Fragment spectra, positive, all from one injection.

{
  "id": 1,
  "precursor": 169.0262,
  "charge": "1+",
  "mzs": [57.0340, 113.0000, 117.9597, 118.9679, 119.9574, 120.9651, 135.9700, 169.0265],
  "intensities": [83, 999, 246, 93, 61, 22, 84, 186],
  "ann": ["C3H5O+", "CH6O4P+", "", "", "", "", "", "precursor"]
}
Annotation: Ion C4H10O5P+, likely [M+H]+ of C4H9O5P; structure open. Class: Organic phosphoric acids and derivatives. This scan alone may not settle the call. tR 7.3 min.
Chance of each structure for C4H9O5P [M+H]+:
  methyl oxiran-2-ylmethyl hydrogen phosphate, COP(=O)(O)OCC1CO1: 12%
  COP1(=O)OCC(O)CO1: 3%
  not listed: 85%

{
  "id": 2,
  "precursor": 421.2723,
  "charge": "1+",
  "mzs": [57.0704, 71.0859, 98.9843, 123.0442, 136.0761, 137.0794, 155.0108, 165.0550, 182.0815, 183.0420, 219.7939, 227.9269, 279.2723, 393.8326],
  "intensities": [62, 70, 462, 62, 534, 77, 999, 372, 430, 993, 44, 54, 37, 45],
  "ann": ["C4H9+", "C5H11+", "H4O4P+", "C7H7O2+", "", "", "C3H8O5P+", "C9H9O3+", "", "C5H12O5P+", "", "", "", ""]
}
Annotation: Ion formula probably C21H42O6P+. Possibly formed in the source. tR 7.3 min.

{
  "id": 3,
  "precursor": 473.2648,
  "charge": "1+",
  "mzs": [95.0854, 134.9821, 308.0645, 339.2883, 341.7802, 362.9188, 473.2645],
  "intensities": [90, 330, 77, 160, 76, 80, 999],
  "ann": ["C7H11+", "CH5NaO4P+", "", "C19H40NaO3+", "", "", "precursor"]
}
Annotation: Tentatively CCCCCCCCC=CCCCCCCCC(=O)OCC(O)COP(=O)(O)OC or a related isomer (C22H43O7P, [M+Na]+). Class: Glycerophospholipids. tR 7.4 min.
Chance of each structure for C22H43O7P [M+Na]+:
  CCCCCCCCC=CCCCCCCCC(=O)OCC(O)COP(=O)(O)OC: 42%
  CCCCCCCCC=CCCCCCCCC(=O)OC(CO)COP(=O)(O)OC: 20%
  not listed: 38%

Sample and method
Sample origin: Mus musculus
Mass spectrometer: Q Exactive
Preparation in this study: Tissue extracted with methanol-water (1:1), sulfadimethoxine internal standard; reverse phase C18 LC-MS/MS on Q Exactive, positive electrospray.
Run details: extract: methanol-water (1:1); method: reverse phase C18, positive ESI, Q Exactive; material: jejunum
Study: ABX 3D Mouse Plates 1-16
MassIVE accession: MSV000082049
